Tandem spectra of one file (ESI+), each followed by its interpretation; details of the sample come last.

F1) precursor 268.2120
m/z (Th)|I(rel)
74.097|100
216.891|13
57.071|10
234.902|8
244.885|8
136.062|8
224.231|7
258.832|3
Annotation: Small ions: 74.097 C4H12N+. Retention 1.3 min.

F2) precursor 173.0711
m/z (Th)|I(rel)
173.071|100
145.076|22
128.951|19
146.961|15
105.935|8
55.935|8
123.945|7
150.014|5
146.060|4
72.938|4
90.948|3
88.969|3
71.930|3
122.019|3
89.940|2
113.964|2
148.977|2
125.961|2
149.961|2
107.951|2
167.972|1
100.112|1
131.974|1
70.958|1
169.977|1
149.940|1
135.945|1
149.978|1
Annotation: Tentative composition C10H9N2O+. This spectrum alone may not be enough to confirm it. Retention 5.5 min.

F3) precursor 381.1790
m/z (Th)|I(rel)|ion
122.097|100|C8H12N+
168.081|55|C12H10N+
335.175|31|C21H23N2O2+
228.102|25|C14H14NO2+
196.076|18|C13H10NO+
93.070|18|C7H9+
214.086|3|
Annotation: Ion C22H25N2O4+, likely [M+H]+ of C22H24N2O4; structure open. Confidence 0.86. Retention 4.6 min.

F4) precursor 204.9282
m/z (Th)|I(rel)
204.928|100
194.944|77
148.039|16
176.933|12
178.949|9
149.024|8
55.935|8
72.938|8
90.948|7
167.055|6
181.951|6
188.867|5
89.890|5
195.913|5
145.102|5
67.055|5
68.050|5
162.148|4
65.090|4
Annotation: Likely inorganic or metal-containing ion. Confidence 0.65. Retention 0.6 min.

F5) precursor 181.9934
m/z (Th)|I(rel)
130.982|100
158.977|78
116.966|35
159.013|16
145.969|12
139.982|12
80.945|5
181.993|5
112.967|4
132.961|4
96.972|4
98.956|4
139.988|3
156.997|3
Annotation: Likely inorganic or metal-containing ion. Confidence 0.80. Retention 6.2 min.

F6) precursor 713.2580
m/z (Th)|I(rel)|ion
310.165|100|C16H24NO5+
332.147|94|
368.123|72|C16H24ClNNaO5+
232.133|21|C14H18NO2+
303.337|13|
204.063|12|C9H11NNaO3+
303.316|9|
260.127|6|
314.136|6|C16H21NNaO4+
190.123|5|C12H16NO+
497.894|5|
704.139|5|
322.148|5|C11H25NNaO8+
76.003|5|CH2NO3+
453.383|5|
199.048|5|
466.689|5|
506.262|4|
Annotation: [2M+Na]+ of C16H24ClNO5; a weak lead is COC(=O)C1(C(O)C2C=CCCC2)NC(=O)C(CCCl)C1(C)O or something close to it. Another ion of the same compound would help confirm this. Confidence 0.51. Retention 5.8 min.

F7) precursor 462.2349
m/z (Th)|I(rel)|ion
245.165|100|C15H21N2O+
86.097|63|C5H12N+
132.081|56|C9H10N+
143.118|41|C7H15N2O+
120.081|14|C8H10N+
224.262|10|
171.113|10|C8H15N2O2+
145.061|9|C5H9N2O3+
177.103|9|C10H13N2O+
388.187|8|C20H26N3O5+
193.193|8|
188.143|8|C13H18N+
332.133|7|
52.897|7|
231.275|7|
Annotation: Tentative composition C22H32N5O6+. Confidence 0.66. Retention 4.0 min.

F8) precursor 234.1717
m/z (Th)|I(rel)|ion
227.022|100|
161.082|73|C8H9N4+
211.027|64|
137.082|46|C6H9N4+
178.109|28|C8H12N5+
57.071|23|C4H9+
234.171|14|C12H20N5+ precursor
95.061|13|C5H7N2+
120.056|8|C6H6N3+
98.097|6|C6H12N+
219.138|5|
96.056|5|C4H6N3+
179.093|5|
229.002|4|
68.050|4|
167.000|4|
66.959|4|
218.082|4|
123.869|4|
58.987|3|
Annotation: Ion C12H20N5+, likely [M+H]+ of C12H19N5; structure open. Confidence 0.73. Retention 0.3 min.

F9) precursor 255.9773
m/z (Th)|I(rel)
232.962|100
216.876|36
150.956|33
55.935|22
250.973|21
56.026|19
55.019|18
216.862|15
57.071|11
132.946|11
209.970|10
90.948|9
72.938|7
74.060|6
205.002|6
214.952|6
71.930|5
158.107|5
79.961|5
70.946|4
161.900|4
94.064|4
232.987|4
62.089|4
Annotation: Likely inorganic or metal-containing ion. Confidence 0.80. Retention 3.9 min.

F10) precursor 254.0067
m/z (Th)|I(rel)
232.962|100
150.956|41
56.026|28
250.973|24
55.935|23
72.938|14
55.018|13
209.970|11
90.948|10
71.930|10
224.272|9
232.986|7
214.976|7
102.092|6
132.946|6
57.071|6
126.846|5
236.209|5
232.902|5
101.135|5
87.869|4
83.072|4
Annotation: Likely inorganic or metal-containing ion. Confidence 0.80. Retention 5.6 min.

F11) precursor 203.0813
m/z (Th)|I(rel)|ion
171.055|100|C10H7N2O+
203.082|56|C11H11N2O2+ precursor
185.133|6|
Annotation: Ion C11H11N2O2+, likely [M+H]+ of C11H10N2O2; structure open. Confidence 0.82. Retention 5.5 min.

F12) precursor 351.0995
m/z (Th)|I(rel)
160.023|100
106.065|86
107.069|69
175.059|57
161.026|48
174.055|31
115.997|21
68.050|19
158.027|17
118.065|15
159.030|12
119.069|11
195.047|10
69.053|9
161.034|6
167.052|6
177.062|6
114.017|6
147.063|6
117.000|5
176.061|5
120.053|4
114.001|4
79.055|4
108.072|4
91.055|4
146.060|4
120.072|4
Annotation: Small ions: 118.065 C8H8N+, 106.065 C7H8N+. Retention 2.4 min.

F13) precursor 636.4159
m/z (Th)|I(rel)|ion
89.060|100|C4H9O2+
133.086|45|C6H13O3+
217.903|39|
177.112|15|C8H17O4+
303.330|11|
217.890|9|
87.045|7|C4H7O2+
564.970|7|
616.121|6|
409.335|6|
404.494|6|
54.008|5|
261.857|5|
Annotation: Tentative composition C28H62NO14+. This spectrum alone may not be enough to confirm it. Confidence 0.69. Retention 3.9 min.
Ranked candidates for C28H58O14 [M+NH4]+: COCCOCCOCCOCCOCCOCCOCCOCCOCCOCCOCCOCCOCCOC 0.30; other 0.70

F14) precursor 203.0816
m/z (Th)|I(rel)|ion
171.055|100|C10H7N2O+
203.081|56|C11H11N2O2+ precursor
192.981|5|
194.961|4|
185.132|4|
133.102|3|
172.059|3|
Annotation: Tentative composition C11H11N2O2+. This spectrum alone may not be enough to confirm it. Confidence 0.83. Retention 1.3 min.

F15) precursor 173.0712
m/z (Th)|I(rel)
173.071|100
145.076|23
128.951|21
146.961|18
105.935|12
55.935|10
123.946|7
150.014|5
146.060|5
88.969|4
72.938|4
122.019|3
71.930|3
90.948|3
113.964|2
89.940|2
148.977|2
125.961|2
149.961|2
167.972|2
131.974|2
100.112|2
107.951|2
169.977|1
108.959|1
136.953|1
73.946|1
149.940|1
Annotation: Tentative composition C10H9N2O+. This spectrum alone may not be enough to confirm it. Retention 6.1 min.

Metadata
Instrument: Q Exactive HF
Preparation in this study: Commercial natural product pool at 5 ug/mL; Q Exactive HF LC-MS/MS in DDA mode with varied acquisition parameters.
Sample: dose: 5 ug/mL; method: DDA, MS2 resolution 30K; material: commercial natural products pool
Study: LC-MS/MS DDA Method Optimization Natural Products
Tags: Natural compounds, Parameters, DDA
